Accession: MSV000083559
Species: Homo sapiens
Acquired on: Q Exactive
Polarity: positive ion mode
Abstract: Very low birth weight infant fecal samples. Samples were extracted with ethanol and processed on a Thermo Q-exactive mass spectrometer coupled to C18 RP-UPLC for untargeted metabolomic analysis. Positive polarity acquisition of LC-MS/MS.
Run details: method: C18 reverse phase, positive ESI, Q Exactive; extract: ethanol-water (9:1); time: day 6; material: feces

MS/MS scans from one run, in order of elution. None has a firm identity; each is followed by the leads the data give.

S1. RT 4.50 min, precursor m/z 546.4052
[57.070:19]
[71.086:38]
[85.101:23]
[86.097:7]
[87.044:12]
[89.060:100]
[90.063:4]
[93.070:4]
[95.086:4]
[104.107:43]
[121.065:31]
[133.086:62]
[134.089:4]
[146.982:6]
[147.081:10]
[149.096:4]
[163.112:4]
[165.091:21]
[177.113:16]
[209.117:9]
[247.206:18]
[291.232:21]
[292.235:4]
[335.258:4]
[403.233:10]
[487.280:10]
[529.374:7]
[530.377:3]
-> Fragments with one fitting formula: 104.107 C5H14NO+, 89.060 C4H9O2+, 87.044 C4H7O2+, 86.097 C5H12N+, 85.101 C6H13+, 71.086 C5H11+, 57.070 C4H9+. Possible markers: 104.107 (choline), 89.060 (polyethylene glycol unit).

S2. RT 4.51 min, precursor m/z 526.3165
[57.070:52] [C4H9+]
[60.045:11] [C2H6NO+]
[69.070:8] [C5H9+]
[71.086:54] [C5H11+]
[81.070:9] [C6H9+]
[83.086:8] [C6H11+]
[85.101:33] [C6H13+]
[86.097:13] [C5H12N+]
[88.039:71] [C3H6NO2+]
[89.060:72] [C4H9O2+]
[95.086:13] [C7H11+]
[97.101:12] [C7H13+]
[98.984:11] [H4O4P+]
[104.107:66] [C5H14NO+]
[105.110:16]
[106.050:36] [C3H8NO3+]
[109.101:7] [C8H13+]
[133.086:46] [C6H13O3+]
[155.011:42] [C3H8O5P+]
[173.021:6] [C3H10O6P+]
[177.112:15] [C8H17O4+]
[184.074:69] [C5H15NO4P+]
[185.077:19]
[327.201:9]
[341.306:100] [C21H41O3+]
[342.309:29]
[354.301:9] [C21H40NO3+]
[421.272:12] [C21H42O6P+]
-> Tentatively the lipid LPS 18:0 (C24H48NO9P, [M+H]+). (p = 0.90)

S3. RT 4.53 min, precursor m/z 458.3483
[57.070:23] [C4H9+]
[59.061:7]
[69.070:4] [C5H9+]
[71.086:48] [C5H11+]
[85.101:31] [C6H13+]
[87.044:5] [C4H7O2+]
[89.060:100]
[90.063:4]
[93.070:10] [C7H9+]
[95.086:6] [C7H11+]
[109.101:4] [C8H13+]
[121.065:78] [C8H9O+]
[121.101:4] [C9H13+]
[122.068:6]
[133.086:64]
[147.081:10] [C10H11O+]
[149.133:5] [C11H17+]
[165.091:51] [C10H13O2+]
[166.095:5]
[177.113:11]
[209.118:19] [C12H17O3+]
[227.128:5] [C12H19O4+]
[247.206:15] [C17H27O+]
[291.232:16]
[315.180:81] [C16H27O6+]
[316.184:12]
[441.323:20] [C25H45O6+]
[442.326:6]
-> Tentatively CCCCCCCCCc1ccc(OCCOCCOCCOCCOCCO)cc1 or a related isomer (C25H44O6, [M+NH4]+). Likely class: Benzene and substituted derivatives. (p = 0.51).
Structure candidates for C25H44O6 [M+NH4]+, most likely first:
  CCCCCCC(C)(C)c1ccc(OCCOCCOCCOCCOCCO)cc1: 28%
  CCCCCCCCCc1ccc(OCCOCCOCCOCCOCCO)cc1: 14%
  none of these: 58%

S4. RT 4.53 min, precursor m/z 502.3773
[57.070:20] [C4H9+]
[71.086:35] [C5H11+]
[81.070:4] [C6H9+]
[85.101:23] [C6H13+]
[87.044:9] [C4H7O2+]
[89.060:100]
[93.070:8] [C7H9+]
[95.086:5] [C7H11+]
[121.065:43] [C8H9O+]
[133.086:61]
[135.081:4] [C9H11O+]
[147.081:11] [C10H11O+]
[149.096:5] [C10H13O+]
[163.076:7] [C10H11O2+]
[163.112:5] [C11H15O+]
[165.091:32] [C10H13O2+]
[166.095:4]
[177.113:16]
[209.118:13] [C12H17O3+]
[247.206:17] [C17H27O+]
[271.155:4] [C14H23O5+]
[291.232:26]
[292.236:5]
[295.226:6] [C18H31O3+]
[359.207:32] [C18H31O7+]
[360.210:6]
[485.347:14] [C27H49O7+]
[486.353:5]
-> Tentatively CCCCCCCCCc1ccc(OCCOCCOCCOCCOCCOCCO)cc1 or a related isomer (C27H48O7, [M+NH4]+). Likely class: Benzene and substituted derivatives. (p = 0.51).
Structure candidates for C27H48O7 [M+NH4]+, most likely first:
  CCCCCCC(C)(C)c1ccc(OCCOCCOCCOCCOCCOCCO)cc1: 21%
  CCCCCCCCCc1ccc(OCCOCCOCCOCCOCCOCCO)cc1: 14%
  none of these: 65%

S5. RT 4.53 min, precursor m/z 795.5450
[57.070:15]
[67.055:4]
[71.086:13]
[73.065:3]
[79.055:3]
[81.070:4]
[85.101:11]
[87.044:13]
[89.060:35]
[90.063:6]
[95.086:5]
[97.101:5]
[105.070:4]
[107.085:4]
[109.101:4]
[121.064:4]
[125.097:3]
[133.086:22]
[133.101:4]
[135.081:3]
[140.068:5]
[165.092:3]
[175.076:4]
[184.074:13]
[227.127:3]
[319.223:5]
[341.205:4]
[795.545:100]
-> Fragments with one fitting formula: 165.092 C10H13O2+, 133.101 C10H13+, 109.101 C8H13+, 107.085 C8H11+, 105.070 C8H9+, 97.101 C7H13+, 95.086 C7H11+, 89.060 C4H9O2+, 87.044 C4H7O2+, 85.101 C6H13+, 81.070 C6H9+, 79.055 C6H7+, 73.065 C4H9O+, 71.086 C5H11+, 67.055 C5H7+, 57.070 C4H9+. Possible markers: 89.060 (polyethylene glycol unit).

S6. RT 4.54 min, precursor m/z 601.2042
[57.070:29] [C4H9+]
[67.055:4]
[69.070:5] [C5H9+]
[71.086:26] [C5H11+]
[73.065:3]
[81.070:8] [C6H9+]
[83.086:7] [C6H11+]
[85.101:18] [C6H13+]
[87.044:6] [C4H7O2+]
[89.060:42] [C4H9O2+]
[95.086:12] [C7H11+]
[97.101:8] [C7H13+]
[98.984:11]
[109.029:3]
[109.101:7] [C8H13+]
[111.117:4]
[117.091:3]
[123.117:4]
[133.086:22] [C6H13O3+]
[155.011:33]
[177.112:8] [C8H17O4+]
[233.079:21] [C11H14NaO4+]
[265.253:4]
[283.263:4]
[341.306:100]
[342.309:23]
[381.095:6] [C19H18NaO7+]
[601.205:16] [precursor]
-> Ion C32H34NaO10+, likely [M+Na]+ of C32H34O10; structure open. This ion alone may not settle the call. (p = 0.84)

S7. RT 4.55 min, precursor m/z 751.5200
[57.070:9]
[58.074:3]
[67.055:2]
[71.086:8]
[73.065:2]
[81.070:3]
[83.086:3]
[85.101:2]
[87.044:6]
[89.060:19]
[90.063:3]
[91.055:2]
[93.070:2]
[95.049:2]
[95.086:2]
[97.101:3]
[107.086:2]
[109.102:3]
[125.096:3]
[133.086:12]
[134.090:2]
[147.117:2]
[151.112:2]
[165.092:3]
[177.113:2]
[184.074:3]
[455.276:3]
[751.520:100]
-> Ranked ion formulas (unconfirmed): C39H75O13+ (score 0.25, explains 88%). Fragments with one fitting formula: 147.117 C11H15+, 109.102 C8H13+, 107.086 C8H11+, 97.101 C7H13+, 95.086 C7H11+, 93.070 C7H9+, 91.055 C7H7+, 89.060 C4H9O2+, 87.044 C4H7O2+, 85.101 C6H13+, 83.086 C6H11+, 81.070 C6H9+, 73.065 C4H9O+, 71.086 C5H11+, 67.055 C5H7+, 57.070 C4H9+. Possible markers: 89.060 (polyethylene glycol unit).

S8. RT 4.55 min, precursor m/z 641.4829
[57.070:41] [C4H9+]
[69.070:6] [C5H9+]
[71.086:41] [C5H11+]
[73.065:7] [C4H9O+]
[83.086:4]
[85.101:29] [C6H13+]
[87.044:9] [C4H7O2+]
[89.060:99] [C4H9O2+]
[90.063:3]
[97.101:4]
[99.117:3]
[109.101:4] [C8H13+]
[111.117:4]
[117.091:8] [C6H13O2+]
[133.086:53] [C6H13O3+]
[177.112:13] [C8H17O4+]
[341.207:100]
[342.210:17]
[447.347:3]
-> Tentative composition C33H69O11+. This ion alone may not settle the call. (p = 0.57)

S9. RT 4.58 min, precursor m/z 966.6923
[57.070:32] [C4H9+]
[59.050:9] [C3H7O+]
[69.070:3]
[71.086:33] [C5H11+]
[73.065:10] [C4H9O+]
[85.101:23] [C6H13+]
[87.044:22] [C4H7O2+]
[89.060:100] [C4H9O2+]
[99.117:4]
[117.091:14] [C6H13O2+]
[131.071:5] [C6H11O3+]
[133.086:48] [C6H13O3+]
[177.112:13] [C8H17O4+]
[447.349:3]
-> Tentatively CCCCCCCCCCCCCOCCOCCOCCOCCOCCOCCOCCOCCOCCOCCOCCOCCOCCOCCOCCOCCOCCO or a related isomer (C47H96O18, [M+NH4]+). (p = 0.51).
Structure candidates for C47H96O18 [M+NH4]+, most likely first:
  CCCCCCCCCCCCCOCCOCCOCCOCCOCCOCCOCCOCCOCCOCCOCCOCCOCCOCCOCCOCCOCCO: 28%
  CC(C)CCCCCCCCCCOCCOCCOCCOCCOCCOCCOCCOCCOCCOCCOCCOCCOCCOCCOCCOCCOCCO: 15%
  none of these: 57%

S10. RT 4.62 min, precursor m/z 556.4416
[57.070:26] [C4H9+]
[71.086:25] [C5H11+]
[73.065:7] [C4H9O+]
[85.101:18] [C6H13+]
[87.044:5] [C4H7O2+]
[89.060:100] [C4H9O2+]
[90.063:4]
[97.101:4]
[99.117:3]
[117.091:6] [C6H13O2+]
[133.086:48] [C6H13O3+]
[177.112:15] [C8H17O4+]
[257.248:5] [C16H33O2+]
[539.416:4]
-> [M+NH4]+ of C28H58O9; probably Octaethylene glycol monododecyl ether, CCCCCCCCCCCCOCCOCCOCCOCCOCCOCCOCCOCCO or a near isomer. Likely class: Organooxygen compounds. (p = 0.74).
Structure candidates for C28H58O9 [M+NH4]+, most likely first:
  Octaethylene glycol monododecyl ether, CCCCCCCCCCCCOCCOCCOCCOCCOCCOCCOCCOCCO: 74%
  none of these: 26%

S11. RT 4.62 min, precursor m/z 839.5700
[57.071:33] [C4H9+]
[59.050:9] [C3H7O+]
[67.055:11] [C5H7+]
[71.086:44] [C5H11+]
[72.089:9]
[73.029:11] [C3H5O2+]
[85.102:8] [C6H13+]
[87.044:16] [C4H7O2+]
[89.060:95] [C4H9O2+]
[90.063:25]
[95.086:8] [C7H11+]
[97.101:8] [C7H13+]
[99.044:7] [C5H7O2+]
[107.086:15] [C8H11+]
[109.101:9] [C8H13+]
[121.101:9] [C9H13+]
[123.080:9] [C8H11O+]
[125.096:10] [C8H13O+]
[131.069:8]
[133.086:48] [C6H13O3+]
[133.102:7] [C10H13+]
[134.089:10]
[135.090:8]
[184.074:27] [C9H12O4+•]
[227.129:9] [C12H19O4+]
[254.087:8]
[333.064:7]
[839.572:100] [precursor]
-> Ion C41H84NaO15+, likely [M+Na]+ of C41H84O15; structure open. This ion alone may not settle the call. (p = 0.74)

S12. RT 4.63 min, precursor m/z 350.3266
[57.070:93] [C4H9+]
[58.074:4]
[71.086:94] [C5H11+]
[72.089:4]
[85.101:65] [C6H13+]
[86.105:4]
[89.060:77]
[90.063:3]
[99.117:7] [C7H15+]
[107.070:4] [C4H11O3+]
[113.133:5] [C8H17+]
[133.086:23]
[151.097:100] [C6H15O4+]
[152.100:6]
[333.300:23] [C19H41O4+]
[334.303:6]
-> Tentatively 2-[2-(2-tridecoxyethoxy)ethoxy]ethanol, CCCCCCCCCCCCCOCCOCCOCCO or a related isomer (C19H40O4, [M+NH4]+). Likely class: Organooxygen compounds. (p = 0.59).
Structure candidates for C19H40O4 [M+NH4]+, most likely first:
  2-[2-(2-tridecoxyethoxy)ethoxy]ethanol, CCCCCCCCCCCCCOCCOCCOCCO: 59%
  2-[2-[2-(11-methyldodecoxy)ethoxy]ethoxy]ethanol, CC(C)CCCCCCCCCCOCCOCCOCCO: 7%
  none of these: 34%

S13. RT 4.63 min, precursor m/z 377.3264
[57.070:84] [C4H9+]
[58.074:3]
[69.070:5] [C5H9+]
[71.086:85] [C5H11+]
[72.089:4]
[85.101:54] [C6H13+]
[86.105:3]
[89.060:100]
[90.063:4]
[99.117:5] [C7H15+]
[107.070:7] [C4H11O3+]
[133.086:44]
[134.089:3]
[151.097:8] [C6H15O4+]
[177.112:9]
[195.123:47] [C8H19O5+]
[196.127:4]
[377.327:10] [precursor]
-> Tentatively 2-[2-[2-(2-tridecoxyethoxy)ethoxy]ethoxy]ethanol, CCCCCCCCCCCCCOCCOCCOCCOCCO or a related isomer (C21H44O5, [M+H]+). Likely class: Organooxygen compounds. (p = 0.58).
Structure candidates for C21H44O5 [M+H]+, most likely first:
  2-[2-[2-(2-tridecoxyethoxy)ethoxy]ethoxy]ethanol, CCCCCCCCCCCCCOCCOCCOCCOCCO: 58%
  none of these: 42%

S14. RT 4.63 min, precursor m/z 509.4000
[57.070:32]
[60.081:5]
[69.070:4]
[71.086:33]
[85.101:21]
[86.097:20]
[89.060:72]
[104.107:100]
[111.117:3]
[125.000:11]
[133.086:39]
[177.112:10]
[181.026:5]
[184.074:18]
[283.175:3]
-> Fragments with one fitting formula: 104.107 C5H14NO+, 89.060 C4H9O2+, 86.097 C5H12N+, 85.101 C6H13+, 71.086 C5H11+, 60.081 C3H10N+, 57.070 C4H9+. Possible markers: 104.107 (choline), 89.060 (polyethylene glycol unit).

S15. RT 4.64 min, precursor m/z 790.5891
[57.070:34] [C4H9+]
[69.070:4]
[71.086:35] [C5H11+]
[73.065:9] [C4H9O+]
[85.101:23] [C6H13+]
[87.044:14] [C4H7O2+]
[89.060:100] [C4H9O2+]
[90.063:3]
[99.117:4] [C7H15+]
[113.133:3]
[117.091:10] [C6H13O2+]
[131.070:3]
[133.086:55] [C6H13O3+]
[177.112:16] [C8H17O4+]
-> Ion C39H84NO14+, likely [M+NH4]+ of C39H80O14; structure open. Likely class: Organooxygen compounds. (p = 0.90).
Structure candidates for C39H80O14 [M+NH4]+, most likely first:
  CCCCCCCCCCCCCOCCOCCOCCOCCOCCOCCOCCOCCOCCOCCOCCOCCOCCO: 26%
  CC(C)CCCCCCCCCCOCCOCCOCCOCCOCCOCCOCCOCCOCCOCCOCCOCCOCCO: 5%
  none of these: 69%

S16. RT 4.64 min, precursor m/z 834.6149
[57.070:35] [C4H9+]
[69.070:3]
[71.086:33] [C5H11+]
[73.065:9] [C4H9O+]
[85.101:24] [C6H13+]
[87.044:15] [C4H7O2+]
[89.060:100] [C4H9O2+]
[90.063:3]
[97.101:3]
[99.117:4]
[113.133:3]
[117.091:10] [C6H13O2+]
[131.070:4] [C6H11O3+]
[133.086:53] [C6H13O3+]
[177.112:16] [C8H17O4+]
[183.211:4]
-> Ion C41H88NO15+, likely [M+NH4]+ of C41H84O15; structure open. Likely class: Organooxygen compounds. (p = 0.83).
Structure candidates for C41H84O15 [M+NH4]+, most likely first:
  CCCCCCCCCCCCCOCCOCCOCCOCCOCCOCCOCCOCCOCCOCCOCCOCCOCCOCCO: 28%
  CC(C)CCCCCCCCCCOCCOCCOCCOCCOCCOCCOCCOCCOCCOCCOCCOCCOCCOCCO: 6%
  none of these: 66%

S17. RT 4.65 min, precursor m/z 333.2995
[57.070:100] [C4H9+]
[58.074:4]
[69.070:3]
[71.086:93] [C5H11+]
[72.089:4]
[85.101:62] [C6H13+]
[86.105:4]
[89.060:87]
[90.063:4]
[99.117:5] [C7H15+]
[105.034:3]
[107.070:4] [C4H11O3+]
[133.086:20]
[149.060:32]
[150.063:4]
[151.097:52] [C6H15O4+]
-> Tentatively 2-[2-(2-tridecoxyethoxy)ethoxy]ethanol, CCCCCCCCCCCCCOCCOCCOCCO or a related isomer (C19H40O4, [M+H]+). Likely class: Organooxygen compounds. (p = 0.65).
Structure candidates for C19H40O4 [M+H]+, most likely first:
  2-[2-(2-tridecoxyethoxy)ethoxy]ethanol, CCCCCCCCCCCCCOCCOCCOCCO: 65%
  2-[2-[2-(11-methyldodecoxy)ethoxy]ethoxy]ethanol, CC(C)CCCCCCCCCCOCCOCCOCCO: 4%
  none of these: 31%

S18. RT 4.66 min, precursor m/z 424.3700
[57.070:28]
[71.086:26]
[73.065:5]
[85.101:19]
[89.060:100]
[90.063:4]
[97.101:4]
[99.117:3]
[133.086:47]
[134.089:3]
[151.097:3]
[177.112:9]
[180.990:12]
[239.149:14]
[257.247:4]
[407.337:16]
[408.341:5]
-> Fragments with one fitting formula: 89.060 C4H9O2+, 85.101 C6H13+, 71.086 C5H11+, 57.070 C4H9+. Possible markers: 89.060 (polyethylene glycol unit).

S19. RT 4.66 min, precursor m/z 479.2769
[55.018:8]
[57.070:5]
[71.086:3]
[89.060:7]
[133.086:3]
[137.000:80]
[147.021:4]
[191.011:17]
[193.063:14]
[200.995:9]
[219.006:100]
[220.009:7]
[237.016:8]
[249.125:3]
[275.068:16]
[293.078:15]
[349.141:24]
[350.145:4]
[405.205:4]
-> Ranked ion formulas (unconfirmed): C23H44O8P+ (score 0.52, explains 87%). If right, neutral C23H43O8P, [M+H]+. Assuming C23H44O8P+: peaks explained: 405.205 C19H34O7P+, 349.141 C15H26O7P+, 293.078 C11H18O7P+, 237.016 C7H10O7P+, 219.006 C7H8O6P+, 200.995 C7H6O5P+, 193.063 C7H14O4P+, 191.011 C6H8O5P+, 137.000 C3H6O4P+, 89.060 C4H9O2+, 57.070 C4H9+, 55.018 C3H3O+.
